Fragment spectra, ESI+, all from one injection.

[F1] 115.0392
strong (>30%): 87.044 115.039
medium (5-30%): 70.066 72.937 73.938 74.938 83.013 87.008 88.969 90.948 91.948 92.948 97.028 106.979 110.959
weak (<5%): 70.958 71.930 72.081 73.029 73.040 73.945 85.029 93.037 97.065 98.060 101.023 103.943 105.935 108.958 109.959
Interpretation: Neutral losses: CO to 87.044, C2H4 to 87.008. Small ions: 97.028 C5H5O2+, 87.044 C4H7O2+, 87.008 C3H3O3+, 83.013 C4H3O2+. Eluted at 6.9 min.

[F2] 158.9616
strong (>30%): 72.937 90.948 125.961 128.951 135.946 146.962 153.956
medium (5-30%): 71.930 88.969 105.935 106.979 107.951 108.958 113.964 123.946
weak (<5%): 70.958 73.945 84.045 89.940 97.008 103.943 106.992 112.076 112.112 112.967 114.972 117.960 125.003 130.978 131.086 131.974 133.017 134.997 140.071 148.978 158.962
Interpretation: Likely inorganic or metal-containing ion. Confidence 0.80. Eluted at 6.9 min.

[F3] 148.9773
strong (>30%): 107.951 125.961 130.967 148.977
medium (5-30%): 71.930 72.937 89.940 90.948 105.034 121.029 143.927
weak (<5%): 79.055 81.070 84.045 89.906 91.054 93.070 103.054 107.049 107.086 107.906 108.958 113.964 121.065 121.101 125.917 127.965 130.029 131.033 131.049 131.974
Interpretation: Reads as iron adduct ion (FeC2H7NO3+). Confidence 0.97. Eluted at 6.9 min.

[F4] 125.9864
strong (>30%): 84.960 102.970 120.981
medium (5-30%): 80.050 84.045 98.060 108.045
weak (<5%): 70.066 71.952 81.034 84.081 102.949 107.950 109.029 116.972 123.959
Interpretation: Reads as calcium adduct ion (CaC3H4NO2+). Confidence 0.65. Eluted at 7.0 min.

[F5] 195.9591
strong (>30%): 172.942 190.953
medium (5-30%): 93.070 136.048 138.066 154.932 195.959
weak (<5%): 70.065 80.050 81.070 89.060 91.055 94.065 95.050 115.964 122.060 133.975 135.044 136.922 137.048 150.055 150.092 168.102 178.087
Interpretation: Unknown. Eluted at 7.0 min.

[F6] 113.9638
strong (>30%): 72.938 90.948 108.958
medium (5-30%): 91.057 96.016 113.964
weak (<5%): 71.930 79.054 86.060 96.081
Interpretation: Reads as iron adduct ion (FeC2H4NO+). Confidence 0.97. Eluted at 7.0 min.

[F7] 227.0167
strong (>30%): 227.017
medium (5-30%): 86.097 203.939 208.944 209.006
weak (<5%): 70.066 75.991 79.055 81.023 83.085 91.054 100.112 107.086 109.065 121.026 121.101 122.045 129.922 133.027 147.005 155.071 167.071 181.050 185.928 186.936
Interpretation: Neutral losses: H2O to 209.006. Eluted at 7.0 min.

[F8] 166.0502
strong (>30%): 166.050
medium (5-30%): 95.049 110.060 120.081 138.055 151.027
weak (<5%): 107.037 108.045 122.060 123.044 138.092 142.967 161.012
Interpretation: Likely formula C8H7NO3 ([M+H]+, ion C8H8NO3+). Confidence 0.88. Eluted at 7.0 min.
Structure candidates for C8H7NO3 [M+H]+, most likely first: Coixol, COc1ccc2nc(O)oc2c1 (0.46) | 5-methoxy-3H-1,3-benzoxazol-2-one, COc1ccc2oc(=O)[nH]c2c1 (0.11) | something else (0.43)
Assigned peaks: 95.049 C6H7O+ (C2HNO2 lost) | 107.037 C6H5NO+• | 108.045 C6H6NO+ (C2H2O2 lost) | 110.060 C6H8NO+ (C2O2 lost) | 122.060 C7H8NO+ (CO2 lost) | 123.044 C7H7O2+ (HNCO lost) | 138.055 C7H8NO2+ (CO lost) | 151.027 C7H5NO3+• | 166.050 precursor

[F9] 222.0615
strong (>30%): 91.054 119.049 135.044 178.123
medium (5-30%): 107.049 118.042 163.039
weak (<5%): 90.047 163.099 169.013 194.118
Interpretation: Unknown. Eluted at 7.0 min.

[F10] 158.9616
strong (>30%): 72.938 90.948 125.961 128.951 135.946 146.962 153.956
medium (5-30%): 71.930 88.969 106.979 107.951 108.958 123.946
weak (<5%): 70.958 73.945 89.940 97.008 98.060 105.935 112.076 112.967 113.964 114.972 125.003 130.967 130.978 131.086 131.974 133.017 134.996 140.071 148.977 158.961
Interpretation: Likely inorganic or metal-containing ion. Confidence 0.80. Eluted at 7.1 min.

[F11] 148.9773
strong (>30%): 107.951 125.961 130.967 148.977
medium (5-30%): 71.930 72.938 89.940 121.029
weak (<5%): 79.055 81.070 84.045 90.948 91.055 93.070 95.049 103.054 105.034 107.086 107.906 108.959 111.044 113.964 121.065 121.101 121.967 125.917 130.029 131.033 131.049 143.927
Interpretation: Reads as iron adduct ion (FeC2H7NO3+). Confidence 0.97. Eluted at 7.1 min.

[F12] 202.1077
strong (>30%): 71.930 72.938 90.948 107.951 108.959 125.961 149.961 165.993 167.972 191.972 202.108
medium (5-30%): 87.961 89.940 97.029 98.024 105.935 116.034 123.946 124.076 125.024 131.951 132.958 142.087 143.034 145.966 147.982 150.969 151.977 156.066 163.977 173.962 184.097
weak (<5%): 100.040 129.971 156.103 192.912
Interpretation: Ion formula probably C9H16NO4+. Some main peaks are unassigned, so the spectrum may be mixed. Eluted at 7.1 min.

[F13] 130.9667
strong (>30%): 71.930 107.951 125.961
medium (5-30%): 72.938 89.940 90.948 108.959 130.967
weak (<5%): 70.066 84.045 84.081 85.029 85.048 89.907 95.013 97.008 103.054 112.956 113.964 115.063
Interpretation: Likely inorganic or metal-containing ion. Confidence 0.80. Eluted at 7.1 min.

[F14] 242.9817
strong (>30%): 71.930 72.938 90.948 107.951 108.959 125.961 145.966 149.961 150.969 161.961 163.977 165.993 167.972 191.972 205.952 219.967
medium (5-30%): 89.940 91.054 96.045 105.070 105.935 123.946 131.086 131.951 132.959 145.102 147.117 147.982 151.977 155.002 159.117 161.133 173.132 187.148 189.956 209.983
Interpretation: Likely inorganic or metal-containing ion. Confidence 0.80. Eluted at 7.1 min.

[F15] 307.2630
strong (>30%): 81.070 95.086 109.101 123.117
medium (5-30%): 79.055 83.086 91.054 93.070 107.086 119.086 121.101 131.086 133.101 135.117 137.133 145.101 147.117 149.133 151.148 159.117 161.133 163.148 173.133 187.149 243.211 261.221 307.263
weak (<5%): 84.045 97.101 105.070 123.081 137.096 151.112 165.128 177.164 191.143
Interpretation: Likely formula C20H34O2 ([M+H]+, ion C20H35O2+). Class: Fatty Acyls. Confidence 0.97. Eluted at 7.1 min.
Assigned peaks: 79.055 C6H7+ | 81.070 C6H9+ | 83.086 C6H11+ | 91.054 C7H7+ | 93.070 C7H9+ | 95.086 C7H11+ | 97.101 C7H13+ | 105.070 C8H9+ | 107.086 C8H11+ | 109.101 C8H13+ | 119.086 C9H11+ | 121.101 C9H13+ | 123.117 C9H15+ | 131.086 C10H11+ | 133.101 C10H13+ | 135.117 C10H15+ | 137.096 C9H13O+ | 137.133 C10H17+ | 145.101 C11H13+ | 147.117 C11H15+ | 149.133 C11H17+ | 151.112 C10H15O+ | 151.148 C11H19+ | 159.117 C12H15+ | 161.133 C12H17+ | 163.148 C12H19+ | 177.164 C13H21+ | 243.211 C18H27+ (C2H8O2 lost) | 261.221 C18H29O+ (C2H6O lost) | 307.263 precursor

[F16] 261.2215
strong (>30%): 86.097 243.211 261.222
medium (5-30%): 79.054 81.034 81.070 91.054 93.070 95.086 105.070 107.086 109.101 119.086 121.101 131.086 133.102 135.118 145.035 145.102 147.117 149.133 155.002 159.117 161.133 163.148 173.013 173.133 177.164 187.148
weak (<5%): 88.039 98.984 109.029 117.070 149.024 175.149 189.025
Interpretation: Neutral losses: H2O to 243.211. Small ions: 173.133 C13H17+, 163.148 C12H19+, 161.133 C12H17+, 159.117 C12H15+, 149.133 C11H17+, 147.117 C11H15+, 145.102 C11H13+, 135.118 C10H15+, 133.102 C10H13+, 131.086 C10H11+, 121.101 C9H13+, 119.086 C9H11+, 109.101 C8H13+, 107.086 C8H11+, 105.070 C8H9+, 95.086 C7H11+, 93.070 C7H9+, 91.054 C7H7+, 81.070 C6H9+, 81.034 C5H5O+, 79.054 C6H7+. Eluted at 7.1 min.

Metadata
Organism listed for the study: Solanum lycopersicum
Mass spectrometer: Q Exactive
Extract: methanol-water (1:1)
Method: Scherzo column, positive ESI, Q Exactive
Project: Tomato Endophyte Positive Mode
